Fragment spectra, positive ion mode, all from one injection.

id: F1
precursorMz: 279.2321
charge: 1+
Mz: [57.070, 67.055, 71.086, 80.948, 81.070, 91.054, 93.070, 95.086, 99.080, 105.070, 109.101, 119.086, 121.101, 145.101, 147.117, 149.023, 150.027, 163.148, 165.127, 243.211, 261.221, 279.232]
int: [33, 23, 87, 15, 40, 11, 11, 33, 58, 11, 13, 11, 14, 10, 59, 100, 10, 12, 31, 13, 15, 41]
Ion formula C18H31O2+; adduct and structure open. Likely class: Fatty Acyls. Possibly formed in the source. RT = 334 s.
Peaks: 279.232 = precursor; 261.221 = C18H29O+; 243.211 = C18H27+; 165.127 = C11H17O+; 163.148 = C12H19+; 147.117 = C11H15+; 145.101 = C11H13+; 121.101 = C9H13+; 119.086 = C9H11+; 109.101 = C8H13+; 105.070 = C8H9+; 99.080 = C6H11O+; 95.086 = C7H11+; 93.070 = C7H9+; 91.054 = C7H7+; 81.070 = C6H9+; 71.086 = C5H11+; 67.055 = C5H7+; 57.070 = C4H9+

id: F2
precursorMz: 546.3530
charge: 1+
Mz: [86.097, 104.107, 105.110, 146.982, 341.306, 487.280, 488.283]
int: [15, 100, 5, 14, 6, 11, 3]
Likely formula C26H54NO7P ([M+Na]+, ion C26H54NNaO7P+). Likely class: Glycerophospholipids. RT = 335 s.
Peaks: 487.280 = C23H45NaO7P+; 341.306 = C21H41O3+; 146.982 = C2H5NaO4P+; 104.107 = C5H14NO+; 86.097 = C5H12N+

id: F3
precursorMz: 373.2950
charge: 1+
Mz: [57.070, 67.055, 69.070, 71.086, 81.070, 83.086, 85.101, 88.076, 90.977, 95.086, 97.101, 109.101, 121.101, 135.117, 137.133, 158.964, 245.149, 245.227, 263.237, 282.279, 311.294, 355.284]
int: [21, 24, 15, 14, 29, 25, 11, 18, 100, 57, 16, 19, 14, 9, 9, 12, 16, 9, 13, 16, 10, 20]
Likely formula C21H40O5 ([M+H]+, ion C21H41O5+). RT = 336 s.
Peaks: 355.284 = C21H39O4+; 311.294 = C20H39O2+; 263.237 = C18H31O+; 245.227 = C18H29+; 137.133 = C10H17+; 135.117 = C10H15+; 121.101 = C9H13+; 109.101 = C8H13+; 97.101 = C7H13+; 95.086 = C7H11+; 85.101 = C6H13+; 83.086 = C6H11+; 81.070 = C6H9+; 71.086 = C5H11+; 69.070 = C5H9+; 67.055 = C5H7+; 57.070 = C4H9+

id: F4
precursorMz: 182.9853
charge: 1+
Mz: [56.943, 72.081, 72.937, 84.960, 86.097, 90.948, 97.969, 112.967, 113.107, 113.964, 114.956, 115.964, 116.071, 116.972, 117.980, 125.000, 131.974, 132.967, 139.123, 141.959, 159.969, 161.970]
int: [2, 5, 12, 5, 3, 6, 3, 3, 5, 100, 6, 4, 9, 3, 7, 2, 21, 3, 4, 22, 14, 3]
Likely inorganic or metal-containing ion. RT = 336 s

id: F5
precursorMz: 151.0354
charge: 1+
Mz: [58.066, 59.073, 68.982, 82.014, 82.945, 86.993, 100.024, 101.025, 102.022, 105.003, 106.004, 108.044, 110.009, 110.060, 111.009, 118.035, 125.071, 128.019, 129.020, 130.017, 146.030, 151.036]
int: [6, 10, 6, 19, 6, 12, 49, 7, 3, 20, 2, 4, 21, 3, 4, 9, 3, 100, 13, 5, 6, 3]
Likely magnesium adduct ion: MgC5H7N2O2+. A better scan would help confirm this. RT = 336 s

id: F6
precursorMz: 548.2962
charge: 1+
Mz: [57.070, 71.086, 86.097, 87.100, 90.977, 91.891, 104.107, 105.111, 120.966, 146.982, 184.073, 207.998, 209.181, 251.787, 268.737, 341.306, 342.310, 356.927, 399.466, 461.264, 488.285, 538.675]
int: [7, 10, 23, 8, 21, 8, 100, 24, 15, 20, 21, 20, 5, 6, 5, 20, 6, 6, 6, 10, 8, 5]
Tentatively the lipid LPS 18:0 (C24H48NO9P, [M+Na]+). RT = 337 s.
Peaks: 461.264 = C21H43NaO7P+; 341.306 = C21H41O3+; 207.998 = C3H8NNaO6P+; 146.982 = C2H5NaO4P+; 104.107 = C5H14NO+; 86.097 = C5H12N+; 71.086 = C5H11+; 57.070 = C4H9+

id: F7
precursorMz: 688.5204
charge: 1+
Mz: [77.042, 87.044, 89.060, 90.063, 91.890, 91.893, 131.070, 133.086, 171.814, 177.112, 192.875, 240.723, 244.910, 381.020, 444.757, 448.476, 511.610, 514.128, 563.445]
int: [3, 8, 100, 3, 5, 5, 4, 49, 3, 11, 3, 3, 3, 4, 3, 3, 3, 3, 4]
Likely formula C34H70O12 ([M+NH4]+, ion C34H74NO12+). Likely class: Organooxygen compounds. A better scan would help confirm this. RT = 338 s.
Peaks: 177.112 = C8H17O4+; 133.086 = C6H13O3+; 131.070 = C6H11O3+; 89.060 = C4H9O2+; 87.044 = C4H7O2+
Possible structures for C34H70O12 [M+NH4]+ (probability): CCCCCCCCCCCCOCCOCCOCCOCCOCCOCCOCCOCCOCCOCCOCCO 36%; none of these 64%

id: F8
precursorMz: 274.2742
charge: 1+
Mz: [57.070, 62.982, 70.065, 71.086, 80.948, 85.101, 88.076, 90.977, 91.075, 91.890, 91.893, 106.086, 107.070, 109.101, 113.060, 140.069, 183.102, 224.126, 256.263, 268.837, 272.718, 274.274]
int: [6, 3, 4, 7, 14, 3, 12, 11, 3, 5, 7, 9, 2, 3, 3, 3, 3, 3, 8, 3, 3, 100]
Ion formula C16H36NO2+; adduct and structure open. RT = 339 s

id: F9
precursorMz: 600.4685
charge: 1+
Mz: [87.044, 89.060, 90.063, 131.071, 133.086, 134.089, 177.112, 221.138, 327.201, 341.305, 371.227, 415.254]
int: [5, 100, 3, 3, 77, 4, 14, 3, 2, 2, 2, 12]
[M+NH4]+ of C30H62O10; probably Polidocanol, CCCCCCCCCCCCOCCOCCOCCOCCOCCOCCOCCOCCOCCO or a near isomer. RT = 340 s.
Peaks: 415.254 = C18H39O10+; 177.112 = C8H17O4+; 133.086 = C6H13O3+; 89.060 = C4H9O2+; 87.044 = C4H7O2+
Possible structures for C30H62O10 [M+NH4]+ (probability): Polidocanol, CCCCCCCCCCCCOCCOCCOCCOCCOCCOCCOCCOCCOCCO 86%; none of these 14%

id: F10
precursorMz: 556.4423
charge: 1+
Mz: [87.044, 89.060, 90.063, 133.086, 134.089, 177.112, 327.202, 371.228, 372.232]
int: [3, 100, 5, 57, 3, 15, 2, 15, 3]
[M+NH4]+ of C28H58O9; probably Octaethylene glycol monododecyl ether, CCCCCCCCCCCCOCCOCCOCCOCCOCCOCCOCCOCCO or a near isomer. Likely class: Organooxygen compounds. RT = 341 s.
Peaks: 371.228 = C16H35O9+; 177.112 = C8H17O4+; 133.086 = C6H13O3+; 89.060 = C4H9O2+
Possible structures for C28H58O9 [M+NH4]+ (probability): Octaethylene glycol monododecyl ether, CCCCCCCCCCCCOCCOCCOCCOCCOCCOCCOCCOCCO 74%; none of these 26%

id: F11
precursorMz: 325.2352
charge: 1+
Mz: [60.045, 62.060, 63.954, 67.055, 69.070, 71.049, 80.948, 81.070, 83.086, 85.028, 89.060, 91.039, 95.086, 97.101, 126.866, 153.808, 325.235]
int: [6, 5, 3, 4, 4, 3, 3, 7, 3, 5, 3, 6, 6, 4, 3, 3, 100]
Likely the lipid MG 14:0 (C17H34O4, [M+Na]+). Another ion of the same compound would help confirm this. RT = 341 s.
Peaks: 325.235 = precursor; 97.101 = C7H13+; 95.086 = C7H11+; 91.039 = C3H7O3+; 85.028 = C4H5O2+; 83.086 = C6H11+; 81.070 = C6H9+; 71.049 = C4H7O+; 69.070 = C5H9+; 67.055 = C5H7+

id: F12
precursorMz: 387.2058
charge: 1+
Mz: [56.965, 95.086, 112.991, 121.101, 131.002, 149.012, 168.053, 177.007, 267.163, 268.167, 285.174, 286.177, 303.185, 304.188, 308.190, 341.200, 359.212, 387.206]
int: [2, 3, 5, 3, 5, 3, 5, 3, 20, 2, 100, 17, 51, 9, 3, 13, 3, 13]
Tentative formulas, best first: C17H31N4O4S+, score 0.12. Precursor loses CH2O2 to 341.200. RT = 341 s

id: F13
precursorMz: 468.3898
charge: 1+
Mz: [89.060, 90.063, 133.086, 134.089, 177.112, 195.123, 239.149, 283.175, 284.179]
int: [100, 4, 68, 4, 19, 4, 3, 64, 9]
Likely formula C24H50O7 ([M+NH4]+, ion C24H54NO7+). RT = 343 s.
Peaks: 283.175 = C12H27O7+
Possible structures for C24H50O7 [M+NH4]+ (probability): Hexaethylene glycol monododecyl ether, CCCCCCCCCCCCOCCOCCOCCOCCOCCOCCO 15%; CCCCCCCCCCC(C)OCCOCCOCCOCCOCCOCCO (in silico) 5%; CCCCCCCC(CCCC)OCCOCCOCCOCCOCCOCCO 4%; none of these 76%

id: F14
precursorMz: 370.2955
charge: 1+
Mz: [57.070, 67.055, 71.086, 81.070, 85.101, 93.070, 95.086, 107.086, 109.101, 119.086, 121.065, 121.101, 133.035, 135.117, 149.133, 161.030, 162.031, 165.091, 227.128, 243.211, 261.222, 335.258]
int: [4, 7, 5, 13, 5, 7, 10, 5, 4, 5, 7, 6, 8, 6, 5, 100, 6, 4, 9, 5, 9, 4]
Ion formula C21H40NO4+; adduct and structure open. Much of the strong signal is not assigned to this ion. RT = 343 s

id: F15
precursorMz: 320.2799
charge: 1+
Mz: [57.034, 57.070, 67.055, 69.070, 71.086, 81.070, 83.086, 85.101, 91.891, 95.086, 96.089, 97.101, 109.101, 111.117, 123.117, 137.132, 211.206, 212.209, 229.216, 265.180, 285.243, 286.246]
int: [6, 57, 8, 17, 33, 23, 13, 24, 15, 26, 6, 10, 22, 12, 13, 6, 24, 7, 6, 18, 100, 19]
Likely formula C17H34O4 ([M+NH4]+, ion C17H38NO4+). Likely class: Glycerolipids. RT = 344 s.
Peaks: 285.243 = C17H33O3+; 229.216 = C14H29O2+; 211.206 = C14H27O+; 137.132 = C10H17+; 123.117 = C9H15+; 111.117 = C8H15+; 109.101 = C8H13+; 97.101 = C7H13+; 95.086 = C7H11+; 85.101 = C6H13+; 83.086 = C6H11+; 81.070 = C6H9+; 71.086 = C5H11+; 69.070 = C5H9+; 67.055 = C5H7+; 57.070 = C4H9+; 57.034 = C3H5O+

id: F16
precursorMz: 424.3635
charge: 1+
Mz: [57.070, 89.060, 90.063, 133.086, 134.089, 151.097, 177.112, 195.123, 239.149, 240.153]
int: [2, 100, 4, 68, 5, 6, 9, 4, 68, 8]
[M+NH4]+ of C22H46O6; probably Laureth-5, CCCCCCCCCCCCOCCOCCOCCOCCOCCO or a near isomer. Likely class: Organooxygen compounds. RT = 346 s.
Peaks: 239.149 = C10H23O6+; 195.123 = C8H19O5+; 151.097 = C6H15O4+
Possible structures for C22H46O6 [M+NH4]+ (probability): Laureth-5, CCCCCCCCCCCCOCCOCCOCCOCCOCCO 49%; CCCCCCCCCCC(C)OCCOCCOCCOCCOCCO 17%; CCCCCCCCCC(CC)OCCOCCOCCOCCOCCO 9%; CCCCCCCC(CCCC)OCCOCCOCCOCCOCCO 4%; none of these 21%

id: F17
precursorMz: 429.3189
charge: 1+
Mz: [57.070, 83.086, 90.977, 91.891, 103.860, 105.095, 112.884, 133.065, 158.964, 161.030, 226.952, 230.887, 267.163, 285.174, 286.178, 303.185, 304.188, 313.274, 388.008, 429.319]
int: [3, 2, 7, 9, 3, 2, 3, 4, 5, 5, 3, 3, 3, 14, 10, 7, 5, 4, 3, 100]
Ion formula C22H46NaO6+; adduct and structure open. Another ion of the same compound would help confirm this. RT = 346 s

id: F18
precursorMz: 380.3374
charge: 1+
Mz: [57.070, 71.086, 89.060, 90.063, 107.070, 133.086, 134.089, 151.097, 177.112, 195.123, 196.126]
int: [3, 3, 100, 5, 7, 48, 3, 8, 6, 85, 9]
[M+NH4]+ of C20H42O5; a weak lead is 3,6,9,12-Tetraoxatetracosan-1-ol, CCCCCCCCCCCCOCCOCCOCCOCCO or something close to it. Likely class: Organooxygen compounds. RT = 347 s.
Peaks: 195.123 = C8H19O5+; 151.097 = C6H15O4+; 107.070 = C4H11O3+
Possible structures for C20H42O5 [M+NH4]+ (probability): 3,6,9,12-Tetraoxatetracosan-1-ol, CCCCCCCCCCCCOCCOCCOCCOCCO 69%; 2-[2-[2-(2-dodecan-2-yloxyethoxy)ethoxy]ethoxy]ethanol, CCCCCCCCCCC(C)OCCOCCOCCOCCO 9%; 2-[2-[2-(2-dodecan-3-yloxyethoxy)ethoxy]ethoxy]ethanol, CCCCCCCCCC(CC)OCCOCCOCCOCCO 6%; none of these 16%

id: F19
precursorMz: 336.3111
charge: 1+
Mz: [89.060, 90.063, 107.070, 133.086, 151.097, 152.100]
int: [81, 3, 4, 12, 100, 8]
[M+NH4]+ of C18H38O4; probably Triethylene Glycol Monododecyl Ether, CCCCCCCCCCCCOCCOCCOCCO or a near isomer. Likely class: Organooxygen compounds. RT = 347 s.
Peaks: 151.097 = C6H15O4+; 107.070 = C4H11O3+
Possible structures for C18H38O4 [M+NH4]+ (probability): Triethylene Glycol Monododecyl Ether, CCCCCCCCCCCCOCCOCCOCCO 78%; 2-[2-(2-dodecan-2-yloxyethoxy)ethoxy]ethanol, CCCCCCCCCCC(C)OCCOCCOCCO 5%; 2-[2-(2-dodecan-3-yloxyethoxy)ethoxy]ethanol, CCCCCCCCCC(CC)OCCOCCOCCO 4%; none of these 13%

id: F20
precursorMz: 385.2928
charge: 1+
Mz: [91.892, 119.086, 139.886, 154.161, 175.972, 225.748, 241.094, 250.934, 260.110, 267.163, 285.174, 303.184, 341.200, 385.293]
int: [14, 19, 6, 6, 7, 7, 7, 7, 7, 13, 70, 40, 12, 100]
Ion formula C20H42NaO5+; adduct and structure open. Another ion of the same compound would help confirm this. Much of the strong signal is not assigned to this ion. RT = 348 s

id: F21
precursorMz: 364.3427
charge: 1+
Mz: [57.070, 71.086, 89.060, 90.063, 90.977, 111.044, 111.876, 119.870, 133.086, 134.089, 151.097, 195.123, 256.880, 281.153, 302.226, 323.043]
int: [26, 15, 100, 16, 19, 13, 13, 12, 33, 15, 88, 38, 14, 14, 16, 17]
Best ion formula, uncertain: C20H46NO4+. A better scan would help confirm this. RT = 348 s.
Peaks: 151.097 = C6H15O4+; 71.086 = C5H11+; 57.070 = C4H9+
Possible structures for C20H42O4 [M+NH4]+ (probability): 2-[2-(2-tetradecoxyethoxy)ethoxy]ethanol, CCCCCCCCCCCCCCOCCOCCOCCO 25%; none of these 75%

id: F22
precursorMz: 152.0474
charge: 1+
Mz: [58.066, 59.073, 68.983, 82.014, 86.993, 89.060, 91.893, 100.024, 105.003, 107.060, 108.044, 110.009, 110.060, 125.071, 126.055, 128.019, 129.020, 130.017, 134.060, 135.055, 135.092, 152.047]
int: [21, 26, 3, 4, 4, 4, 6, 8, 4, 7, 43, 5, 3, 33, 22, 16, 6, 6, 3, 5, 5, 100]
Best ion formula, uncertain: C6H11KNO+. Another ion of the same compound would help confirm this. RT = 348 s

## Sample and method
Organism: Homo sapiens
Mass spectrometer: Q Exactive
Run details: material: human milk
